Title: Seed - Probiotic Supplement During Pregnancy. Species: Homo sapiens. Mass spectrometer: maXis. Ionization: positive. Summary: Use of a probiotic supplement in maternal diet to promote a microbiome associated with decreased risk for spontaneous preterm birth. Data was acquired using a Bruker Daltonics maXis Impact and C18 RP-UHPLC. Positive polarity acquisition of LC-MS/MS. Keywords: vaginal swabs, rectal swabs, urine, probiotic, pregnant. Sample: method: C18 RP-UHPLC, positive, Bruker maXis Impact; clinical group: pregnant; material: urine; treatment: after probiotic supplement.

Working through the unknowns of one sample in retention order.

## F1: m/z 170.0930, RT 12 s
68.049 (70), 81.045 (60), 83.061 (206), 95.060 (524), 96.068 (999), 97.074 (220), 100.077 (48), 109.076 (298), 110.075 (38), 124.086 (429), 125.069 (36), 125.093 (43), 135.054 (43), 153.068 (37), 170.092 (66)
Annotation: Likely 3-methylhistidine, Cn1cncc1CC(N)C(=O)O (C7H11N3O2, [M+H]+).
Peaks:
  170.092 C7H12N3O2+ (precursor)
  124.086 C6H10N3+ loss of CH2O2
  109.076 C6H9N2+ loss of CH3NO2
  100.077 C5H10NO+ loss of C2H2N2O
  95.060 C5H7N2+ loss of C2H5NO2
  83.061 C4H7N2+ loss of C3H5NO2
  81.045 C4H5N2+ loss of C3H7NO2
  68.049 C4H6N+
Structure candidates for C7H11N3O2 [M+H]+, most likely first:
  3-methylhistidine, Cn1cncc1CC(N)C(=O)O: 75%
  1-Methyl-L-histidine, Cn1cnc(CC(N)C(=O)O)c1: 5%
  none of these: 20%

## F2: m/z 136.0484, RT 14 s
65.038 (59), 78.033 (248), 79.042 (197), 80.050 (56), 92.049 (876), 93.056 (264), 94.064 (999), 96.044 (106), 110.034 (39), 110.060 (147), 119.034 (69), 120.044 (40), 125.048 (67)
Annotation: Formula: undetermined. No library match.

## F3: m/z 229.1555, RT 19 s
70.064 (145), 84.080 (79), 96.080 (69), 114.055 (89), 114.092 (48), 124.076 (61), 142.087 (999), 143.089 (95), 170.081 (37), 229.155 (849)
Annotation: Tentatively Tmap, CC(C(=O)N1CCCC1C(=O)[O-])[N+](C)(C)C (C11H21N2O3, [M]+).
Peaks:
  229.155 C11H21N2O3+ (precursor)
  142.087 C7H12NO2+ loss of C4H9NO
  124.076 C7H10NO+
  114.092 C6H12NO+
  114.055 C5H8NO2+
  84.080 C5H10N+
  70.064 C4H8N+
Structure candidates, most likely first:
  Tmap, CC(C(=O)N1CCCC1C(=O)[O-])[N+](C)(C)C as [M]+: 67%
  C[N+](C)(C)CCC(=O)N1CCCC1C(=O)O as [M]+ (in silico): 3%
  none of these: 30%

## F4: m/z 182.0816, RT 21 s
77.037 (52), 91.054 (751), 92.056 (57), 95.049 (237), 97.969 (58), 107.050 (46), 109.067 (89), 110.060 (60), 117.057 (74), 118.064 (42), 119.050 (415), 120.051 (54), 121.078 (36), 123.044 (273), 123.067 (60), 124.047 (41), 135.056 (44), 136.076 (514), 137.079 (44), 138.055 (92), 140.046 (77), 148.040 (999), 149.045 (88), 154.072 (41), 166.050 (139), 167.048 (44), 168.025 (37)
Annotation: Likely Tyrosine, NC(Cc1ccc(O)cc1)C(=O)O (C9H11NO3, [M+H]+). Class: Carboxylic acids and derivatives.
Peaks:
  166.050 C8H8NO3+ loss of CH4
  148.040 C8H6NO2+ loss of CH6O
  138.055 C7H8NO2+ loss of C2H4O
  136.076 C8H10NO+ tyrosine immonium
  123.044 C7H7O2+ loss of C2H5NO
  119.050 C8H7O+ loss of CH5NO2
  110.060 C6H8NO+ loss of C3H4O2
  107.050 C7H7O+ hydroxybenzyl
  95.049 C6H7O+ loss of C3H5NO2
  91.054 C7H7+ benzyl/tropylium
Structure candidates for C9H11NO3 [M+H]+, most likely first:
  Tyrosine, NC(Cc1ccc(O)cc1)C(=O)O: 72%
  none of these: 28%

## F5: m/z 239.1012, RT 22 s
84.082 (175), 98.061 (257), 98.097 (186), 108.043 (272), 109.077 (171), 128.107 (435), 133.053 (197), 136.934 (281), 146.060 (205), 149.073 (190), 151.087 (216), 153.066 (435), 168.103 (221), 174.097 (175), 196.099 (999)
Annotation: Ion formula C9H16N2NaO4+; adduct and structure open. A better scan would help confirm this.

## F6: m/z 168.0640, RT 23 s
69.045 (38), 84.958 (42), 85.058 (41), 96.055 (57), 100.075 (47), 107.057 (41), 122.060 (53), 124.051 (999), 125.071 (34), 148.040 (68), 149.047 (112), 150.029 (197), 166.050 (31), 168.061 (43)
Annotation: Best ion formula, uncertain: C6H11NNaO3+. This ion alone may not settle the call.

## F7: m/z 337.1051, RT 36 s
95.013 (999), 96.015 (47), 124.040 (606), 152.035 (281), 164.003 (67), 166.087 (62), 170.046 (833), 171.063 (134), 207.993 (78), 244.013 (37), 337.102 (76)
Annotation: Fragments with one fitting formula: 124.040 C6H6NO2+, 95.013 C5H3O2+. Formula: undetermined. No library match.

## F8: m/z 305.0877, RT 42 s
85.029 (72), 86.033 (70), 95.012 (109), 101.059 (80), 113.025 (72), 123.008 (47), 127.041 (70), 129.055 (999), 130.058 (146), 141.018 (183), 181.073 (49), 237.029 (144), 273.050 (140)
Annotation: Likely formula C12H16O9 ([M+H]+, ion C12H17O9+). A better scan would help confirm this.
Peaks:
  141.018 C6H5O4+
  129.055 C6H9O3+
  101.059 C5H9O2+
  95.012 C5H3O2+
  85.029 C4H5O2+
Structure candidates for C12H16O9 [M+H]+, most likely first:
  CC1=C(OC2OC(C(=O)O)C(O)C(O)C2O)C(=O)C(C)O1 (in silico): 11%
  none of these: 89%

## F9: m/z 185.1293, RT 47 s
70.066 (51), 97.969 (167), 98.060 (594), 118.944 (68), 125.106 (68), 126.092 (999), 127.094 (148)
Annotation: Likely N-[3-(2-oxopyrrolidin-1-yl)propyl]acetamide, CC(=O)NCCCN1CCCC1=O (C9H16N2O2, [M+H]+). Class: Pyrrolidines.
Peaks:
  126.092 C7H12NO+ loss of C2H5NO
  98.060 C5H8NO+ loss of C4H9NO
  70.066 C4H8N+ pyrrolinium (proline/pyrrolidine immonium)
Structure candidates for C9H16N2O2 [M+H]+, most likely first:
  N-[3-(2-oxopyrrolidin-1-yl)propyl]acetamide, CC(=O)NCCCN1CCCC1=O: 75%
  none of these: 25%

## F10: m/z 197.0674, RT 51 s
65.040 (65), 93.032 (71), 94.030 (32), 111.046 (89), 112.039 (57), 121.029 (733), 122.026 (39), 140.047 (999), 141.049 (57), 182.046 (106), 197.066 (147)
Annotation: Tentatively 1,7-dimethyluric acid, Cn1c(=O)[nH]c2[nH]c(=O)n(C)c2c1=O (C7H8N4O3, [M+H]+).

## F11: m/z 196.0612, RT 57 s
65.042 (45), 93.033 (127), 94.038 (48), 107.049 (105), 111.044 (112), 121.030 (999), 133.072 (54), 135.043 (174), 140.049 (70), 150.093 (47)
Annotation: Ion formula C9H10NO4+; adduct and structure open. A better scan would help confirm this.

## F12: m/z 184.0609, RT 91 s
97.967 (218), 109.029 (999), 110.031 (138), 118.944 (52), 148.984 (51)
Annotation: Best ion formula, uncertain: C8H10NO4+.
Peaks:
  109.029 C6H5O2+ loss of C2H5NO2

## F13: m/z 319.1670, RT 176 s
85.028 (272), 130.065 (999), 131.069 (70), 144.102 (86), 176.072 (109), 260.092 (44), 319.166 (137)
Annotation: Tentatively C[N+](C)(C)CC(CC(=O)[O-])OC(=O)Cc1c[nH]c2ccccc12 (C17H22N2O4, [M+H]+). Class: Indoles and derivatives.
Peaks:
  319.166 C17H23N2O4+ (precursor)
  260.092 C14H14NO4+ loss of C3H9N
  144.102 C7H14NO2+
  130.065 C9H8N+
  85.028 C4H5O2+
Structure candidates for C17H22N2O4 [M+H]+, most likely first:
  C[N+](C)(C)CC(CC(=O)[O-])OC(=O)Cc1c[nH]c2ccccc12: 64%
  none of these: 36%

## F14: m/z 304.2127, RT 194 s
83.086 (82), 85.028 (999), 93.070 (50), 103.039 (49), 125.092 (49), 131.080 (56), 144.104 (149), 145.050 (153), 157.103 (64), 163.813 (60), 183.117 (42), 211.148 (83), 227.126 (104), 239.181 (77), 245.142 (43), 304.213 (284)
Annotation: Ion formula C15H30NO5+; adduct and structure open. A better scan would help confirm this.
Peaks:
  304.213 C15H30NO5+ (precursor)
  145.050 C6H9O4+
  103.039 C4H7O3+
  93.070 C7H9+
  85.028 C4H5O2+
  83.086 C6H11+

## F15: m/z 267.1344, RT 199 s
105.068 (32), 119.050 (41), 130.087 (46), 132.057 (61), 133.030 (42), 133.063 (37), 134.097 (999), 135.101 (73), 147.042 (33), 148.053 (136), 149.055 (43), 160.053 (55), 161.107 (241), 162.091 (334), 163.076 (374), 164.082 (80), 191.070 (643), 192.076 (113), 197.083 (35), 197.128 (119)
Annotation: Likely formula C13H18N2O4 ([M+H]+, ion C13H19N2O4+). This ion alone may not settle the call.
Peaks:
  197.128 C10H17N2O2+ loss of C3H2O2
  191.070 C11H11O3+ loss of C2H8N2O
  163.076 C10H11O2+
  162.091 C10H12NO+
  161.107 C10H13N2+
  148.053 C9H8O2+•
  134.097 C9H12N+
  130.087 C6H12NO2+
  119.050 C8H7O+

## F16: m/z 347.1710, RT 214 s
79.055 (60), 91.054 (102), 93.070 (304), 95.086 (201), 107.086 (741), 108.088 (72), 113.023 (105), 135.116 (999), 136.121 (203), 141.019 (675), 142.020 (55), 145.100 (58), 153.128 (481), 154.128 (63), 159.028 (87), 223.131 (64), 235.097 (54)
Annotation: Likely formula C16H26O8 ([M+H]+, ion C16H27O8+).
Peaks:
  235.097 C13H15O4+
  153.128 C10H17O+
  141.019 C6H5O4+
  135.116 C10H15+
  113.023 C5H5O3+
  107.086 C8H11+
  95.086 C7H11+
  93.070 C7H9+
  91.054 C7H7+
  79.055 C6H7+
